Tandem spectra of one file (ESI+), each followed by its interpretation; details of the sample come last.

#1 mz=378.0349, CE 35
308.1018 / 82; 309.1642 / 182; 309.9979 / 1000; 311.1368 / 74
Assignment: Reads as inorganic or metal-containing ion. A better scan would help confirm this. tR 912 s.

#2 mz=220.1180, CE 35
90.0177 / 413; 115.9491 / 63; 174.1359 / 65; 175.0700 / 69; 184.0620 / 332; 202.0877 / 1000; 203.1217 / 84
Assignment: Tentative composition C9H18NO5+. A better scan would help confirm this. Some main peaks are unassigned, so the spectrum may be mixed. tR 914 s.

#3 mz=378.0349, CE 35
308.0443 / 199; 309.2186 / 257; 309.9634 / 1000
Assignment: Reads as inorganic or metal-containing ion. A better scan would help confirm this. tR 914 s.

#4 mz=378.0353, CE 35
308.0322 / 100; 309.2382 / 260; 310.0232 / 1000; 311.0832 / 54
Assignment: Reads as inorganic or metal-containing ion. A better scan would help confirm this. tR 916 s.

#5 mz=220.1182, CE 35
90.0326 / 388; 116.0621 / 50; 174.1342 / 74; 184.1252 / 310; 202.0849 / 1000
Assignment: [M+H]+ of C9H17NO5; a weak lead is pantothenic acid, CC(C)(CO)C(O)C(=O)NCCC(=O)O or something close to it. A better scan would help confirm this. tR 917 s.
Peak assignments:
- m/z 90.0326 C6H4N+
Chance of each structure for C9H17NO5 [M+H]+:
- 0.28 pantothenic acid, CC(C)(CO)C(O)C(=O)NCCC(=O)O
- 0.72 none of these

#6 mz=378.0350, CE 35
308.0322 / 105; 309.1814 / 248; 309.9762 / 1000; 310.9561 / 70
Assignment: Reads as inorganic or metal-containing ion. A better scan would help confirm this. tR 918 s.

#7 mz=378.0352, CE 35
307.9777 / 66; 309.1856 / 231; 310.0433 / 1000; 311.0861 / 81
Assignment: Reads as inorganic or metal-containing ion. A better scan would help confirm this. tR 919 s.

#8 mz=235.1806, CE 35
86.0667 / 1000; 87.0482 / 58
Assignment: Tentative composition C14H23N2O+. Some main peaks are unassigned, so the spectrum may be mixed. tR 920 s.

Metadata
Listed for the study as a whole: Jatropha curcas, blank sample
MS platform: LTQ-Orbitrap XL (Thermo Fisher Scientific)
Sample metadata: isolate: KDRI2022_SE15_JC0004; dev stage: stage 4; tissue: fruit; organism: Jatropha curcas
Title: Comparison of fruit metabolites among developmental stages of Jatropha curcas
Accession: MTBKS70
